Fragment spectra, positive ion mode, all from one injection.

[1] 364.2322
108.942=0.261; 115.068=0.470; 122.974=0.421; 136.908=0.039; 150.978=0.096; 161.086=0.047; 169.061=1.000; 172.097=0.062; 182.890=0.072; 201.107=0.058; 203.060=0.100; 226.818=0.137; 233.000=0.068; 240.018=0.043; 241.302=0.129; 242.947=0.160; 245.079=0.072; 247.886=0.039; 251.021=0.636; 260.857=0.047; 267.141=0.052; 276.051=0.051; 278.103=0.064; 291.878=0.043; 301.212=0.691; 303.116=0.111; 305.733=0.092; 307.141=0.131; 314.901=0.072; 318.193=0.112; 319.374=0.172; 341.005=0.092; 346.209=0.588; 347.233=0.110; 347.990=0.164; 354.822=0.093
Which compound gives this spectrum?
No formula scored well. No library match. Eluted at 48.9 min. Collision energy 35.

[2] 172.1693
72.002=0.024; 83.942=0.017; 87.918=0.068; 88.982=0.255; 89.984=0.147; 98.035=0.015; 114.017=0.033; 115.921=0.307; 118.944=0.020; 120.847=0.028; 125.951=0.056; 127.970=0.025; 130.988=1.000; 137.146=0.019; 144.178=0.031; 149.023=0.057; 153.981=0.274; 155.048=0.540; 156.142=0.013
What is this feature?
Best ion formula, uncertain: C10H22NO+. Much of the strong signal is not assigned to this ion. Eluted at 49.0 min. Collision energy 35.

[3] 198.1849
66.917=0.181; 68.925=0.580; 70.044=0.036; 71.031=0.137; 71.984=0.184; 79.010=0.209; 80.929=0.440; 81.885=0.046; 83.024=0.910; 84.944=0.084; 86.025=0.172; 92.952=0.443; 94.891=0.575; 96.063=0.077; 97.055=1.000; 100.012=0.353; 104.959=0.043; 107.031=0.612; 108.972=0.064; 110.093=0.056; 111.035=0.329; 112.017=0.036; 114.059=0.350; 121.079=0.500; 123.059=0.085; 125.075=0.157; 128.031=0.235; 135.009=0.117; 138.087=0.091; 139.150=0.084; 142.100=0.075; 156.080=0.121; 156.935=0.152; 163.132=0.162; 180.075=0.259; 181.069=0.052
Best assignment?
Best ion formula, uncertain: C12H24NO+. Much of the strong signal is not assigned to this ion. The spectrum may be mixed. Eluted at 48.3 min. Collision energy 35.

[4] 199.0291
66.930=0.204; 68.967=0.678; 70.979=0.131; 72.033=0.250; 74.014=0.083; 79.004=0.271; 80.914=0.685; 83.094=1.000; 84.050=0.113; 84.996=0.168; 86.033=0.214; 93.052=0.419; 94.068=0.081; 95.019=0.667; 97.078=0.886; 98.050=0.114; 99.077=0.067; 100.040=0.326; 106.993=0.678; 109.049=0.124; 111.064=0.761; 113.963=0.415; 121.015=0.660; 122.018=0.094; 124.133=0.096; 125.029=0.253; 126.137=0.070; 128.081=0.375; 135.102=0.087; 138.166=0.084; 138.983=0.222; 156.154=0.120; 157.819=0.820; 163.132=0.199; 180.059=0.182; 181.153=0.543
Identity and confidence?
Neutral losses: C2H2O3 to 125.029. No formula scored well. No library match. Eluted at 48.7 min. Collision energy 35.

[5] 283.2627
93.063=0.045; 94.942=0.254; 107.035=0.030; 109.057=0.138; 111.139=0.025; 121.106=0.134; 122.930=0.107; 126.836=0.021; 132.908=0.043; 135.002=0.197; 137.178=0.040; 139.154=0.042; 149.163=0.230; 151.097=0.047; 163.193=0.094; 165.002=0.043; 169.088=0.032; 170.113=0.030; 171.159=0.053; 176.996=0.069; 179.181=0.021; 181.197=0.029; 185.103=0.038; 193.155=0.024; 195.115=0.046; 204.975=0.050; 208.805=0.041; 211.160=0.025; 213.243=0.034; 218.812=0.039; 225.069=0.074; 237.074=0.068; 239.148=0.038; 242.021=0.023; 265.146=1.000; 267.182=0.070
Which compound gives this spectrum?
Best ion formula, uncertain: C18H35O2+. Much of the strong signal is not assigned to this ion. Eluted at 48.7 min. Collision energy 35.

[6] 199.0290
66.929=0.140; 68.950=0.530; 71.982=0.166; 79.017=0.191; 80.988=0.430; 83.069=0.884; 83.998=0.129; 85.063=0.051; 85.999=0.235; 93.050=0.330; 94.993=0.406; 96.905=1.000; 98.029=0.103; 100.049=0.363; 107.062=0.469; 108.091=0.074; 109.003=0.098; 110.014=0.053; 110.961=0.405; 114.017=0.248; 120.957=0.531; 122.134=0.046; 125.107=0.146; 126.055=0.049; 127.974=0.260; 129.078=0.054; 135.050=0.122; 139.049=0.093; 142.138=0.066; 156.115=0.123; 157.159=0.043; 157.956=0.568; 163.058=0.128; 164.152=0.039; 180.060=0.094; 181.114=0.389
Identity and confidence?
No formula scored well. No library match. The spectrum may be mixed. Eluted at 48.6 min. Collision energy 35.

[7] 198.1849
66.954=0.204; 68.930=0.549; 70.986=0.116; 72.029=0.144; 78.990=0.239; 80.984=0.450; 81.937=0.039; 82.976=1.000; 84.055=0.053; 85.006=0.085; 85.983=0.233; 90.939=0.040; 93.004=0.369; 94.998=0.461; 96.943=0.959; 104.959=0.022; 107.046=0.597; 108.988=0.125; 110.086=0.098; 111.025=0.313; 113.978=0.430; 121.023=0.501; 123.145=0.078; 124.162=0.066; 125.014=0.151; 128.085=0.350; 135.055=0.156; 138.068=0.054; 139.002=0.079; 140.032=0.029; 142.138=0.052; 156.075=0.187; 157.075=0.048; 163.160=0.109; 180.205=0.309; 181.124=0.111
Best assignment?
Best ion formula, uncertain: C12H24NO+. Much of the strong signal is not assigned to this ion. Eluted at 48.7 min. Collision energy 35.

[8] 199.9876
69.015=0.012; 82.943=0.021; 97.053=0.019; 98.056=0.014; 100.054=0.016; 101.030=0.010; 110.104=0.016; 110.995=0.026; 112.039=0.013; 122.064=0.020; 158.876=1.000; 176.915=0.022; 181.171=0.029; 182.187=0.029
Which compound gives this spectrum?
Reads as inorganic or metal-containing ion. This scan alone may not settle the call. Confidence 0.78. Eluted at 48.4 min. Collision energy 35.

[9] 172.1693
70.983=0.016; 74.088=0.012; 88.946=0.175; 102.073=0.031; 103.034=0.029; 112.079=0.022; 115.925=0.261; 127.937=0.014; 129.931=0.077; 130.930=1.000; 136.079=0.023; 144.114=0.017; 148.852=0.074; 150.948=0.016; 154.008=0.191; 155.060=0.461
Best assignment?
Best ion formula, uncertain: C10H22NO+. Much of the strong signal is not assigned to this ion. Eluted at 48.5 min. Collision energy 35.

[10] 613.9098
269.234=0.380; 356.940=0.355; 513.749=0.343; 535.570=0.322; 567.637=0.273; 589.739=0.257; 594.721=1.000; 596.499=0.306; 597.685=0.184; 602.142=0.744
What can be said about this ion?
Reads as inorganic or metal-containing ion. Confidence 0.65. The spectrum may be mixed. Eluted at 48.8 min. Collision energy 35.

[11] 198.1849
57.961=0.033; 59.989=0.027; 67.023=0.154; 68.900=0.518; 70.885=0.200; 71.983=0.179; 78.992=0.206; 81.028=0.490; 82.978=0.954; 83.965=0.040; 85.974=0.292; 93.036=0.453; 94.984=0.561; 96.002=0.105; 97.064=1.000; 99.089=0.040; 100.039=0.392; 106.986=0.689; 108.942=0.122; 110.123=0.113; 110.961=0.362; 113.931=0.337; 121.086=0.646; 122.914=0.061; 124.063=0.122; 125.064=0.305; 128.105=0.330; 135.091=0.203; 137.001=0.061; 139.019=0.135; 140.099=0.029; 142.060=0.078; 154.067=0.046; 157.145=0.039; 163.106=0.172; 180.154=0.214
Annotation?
Best ion formula, uncertain: C12H24NO+. Much of the strong signal is not assigned to this ion. Eluted at 48.7 min. Collision energy 35.

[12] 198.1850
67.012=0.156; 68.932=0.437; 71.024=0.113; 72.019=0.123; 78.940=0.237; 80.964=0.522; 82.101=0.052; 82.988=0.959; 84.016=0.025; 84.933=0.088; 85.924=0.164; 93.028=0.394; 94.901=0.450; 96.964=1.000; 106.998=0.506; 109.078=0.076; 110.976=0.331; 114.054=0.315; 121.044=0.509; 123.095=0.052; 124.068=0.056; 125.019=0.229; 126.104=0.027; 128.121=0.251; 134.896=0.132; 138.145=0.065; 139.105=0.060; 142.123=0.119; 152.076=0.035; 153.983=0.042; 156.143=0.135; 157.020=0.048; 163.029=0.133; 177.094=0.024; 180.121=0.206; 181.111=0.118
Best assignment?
No formula scored well. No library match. The spectrum may be mixed. Eluted at 48.2 min. Collision energy 35.

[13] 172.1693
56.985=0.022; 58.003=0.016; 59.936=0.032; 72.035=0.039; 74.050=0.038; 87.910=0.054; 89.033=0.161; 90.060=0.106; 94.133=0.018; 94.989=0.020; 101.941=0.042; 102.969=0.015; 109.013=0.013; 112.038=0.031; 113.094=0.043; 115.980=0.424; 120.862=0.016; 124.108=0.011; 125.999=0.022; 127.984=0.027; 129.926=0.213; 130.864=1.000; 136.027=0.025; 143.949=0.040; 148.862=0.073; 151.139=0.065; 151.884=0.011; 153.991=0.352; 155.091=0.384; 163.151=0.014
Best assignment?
Best ion formula, uncertain: C10H22NO+. Much of the strong signal is not assigned to this ion. The spectrum may be mixed. Eluted at 49.0 min. Collision energy 35.

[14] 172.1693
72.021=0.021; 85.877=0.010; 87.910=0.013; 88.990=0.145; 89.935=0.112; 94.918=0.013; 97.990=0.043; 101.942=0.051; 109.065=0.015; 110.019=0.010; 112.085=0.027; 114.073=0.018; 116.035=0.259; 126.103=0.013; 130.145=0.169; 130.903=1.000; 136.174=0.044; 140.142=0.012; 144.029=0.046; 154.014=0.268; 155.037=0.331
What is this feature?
Best ion formula, uncertain: C10H22NO+. This scan alone may not settle the call. Much of the strong signal is not assigned to this ion. Eluted at 48.6 min. Collision energy 35.

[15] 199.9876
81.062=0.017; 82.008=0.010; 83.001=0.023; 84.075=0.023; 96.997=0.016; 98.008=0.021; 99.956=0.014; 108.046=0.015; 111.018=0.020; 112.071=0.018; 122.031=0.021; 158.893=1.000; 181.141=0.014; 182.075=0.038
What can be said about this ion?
Reads as inorganic or metal-containing ion. This scan alone may not settle the call. Confidence 0.78. Eluted at 48.4 min. Collision energy 35.

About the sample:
Acquired on: LTQ-FT (Thermo Fisher Scientific)
Sample metadata: blank injection
Data set: LC-MS analysis of parsley
Repository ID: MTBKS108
